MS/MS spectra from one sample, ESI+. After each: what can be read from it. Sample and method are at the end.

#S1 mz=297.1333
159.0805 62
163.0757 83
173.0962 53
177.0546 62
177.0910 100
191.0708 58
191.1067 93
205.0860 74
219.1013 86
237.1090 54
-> C15H21O6+; most likely C15H20O6 as [M+H]+. No structure assigned. Estimated probability 0.77. It comes off at 342 s.
Peak assignments: m/z 219.1013 C13H15O3+ loss of C2H6O3; m/z 205.0860 C12H13O3+ loss of C3H8O3; m/z 191.1067 C12H15O2+; m/z 191.0708 C11H11O3+; m/z 177.0910 C11H13O2+; m/z 177.0546 C10H9O3+; m/z 173.0962 C12H13O+; m/z 163.0757 C10H11O2+; m/z 159.0805 C11H11O+

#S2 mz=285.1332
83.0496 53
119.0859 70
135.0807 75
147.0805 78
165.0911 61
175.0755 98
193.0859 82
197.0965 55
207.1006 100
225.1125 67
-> Tentative composition C14H21O6+. Estimated probability 0.59. It comes off at 356 s.
Peak assignments: m/z 225.1125 C12H17O4+ loss of C2H4O2; m/z 193.0859 C11H13O3+ loss of C3H8O3; m/z 175.0755 C11H11O2+; m/z 165.0911 C10H13O2+; m/z 147.0805 C10H11O+; m/z 135.0807 C9H11O+; m/z 119.0859 C9H11+; m/z 83.0496 C5H7O+
Ranked candidates for C14H20O6 [M+H]+: Pyrenocine l, CCCC(Cc1oc(=O)cc(OC)c1CO)OC(C)=O: 13%; something else: 87%

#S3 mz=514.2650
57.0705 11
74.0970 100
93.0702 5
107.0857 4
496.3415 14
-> Formula candidates: C25H40NO10+ (67% of fragment height). Assuming C25H40NO10+: fragments: 107.0857 C8H11+, 93.0702 C7H9+, 57.0705 C4H9+. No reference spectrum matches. It comes off at 373 s.

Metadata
Source given for the study: environmental samples
MS platform: Q Exactive HF
Study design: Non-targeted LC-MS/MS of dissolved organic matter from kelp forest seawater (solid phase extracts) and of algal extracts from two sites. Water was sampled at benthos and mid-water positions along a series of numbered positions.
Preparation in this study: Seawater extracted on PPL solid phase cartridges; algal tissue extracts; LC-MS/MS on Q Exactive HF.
Run details: setting: kelp forest site 1; material: seawater dissolved organic matter; extract: PPL solid phase extraction; water position: Mid_water
Dataset: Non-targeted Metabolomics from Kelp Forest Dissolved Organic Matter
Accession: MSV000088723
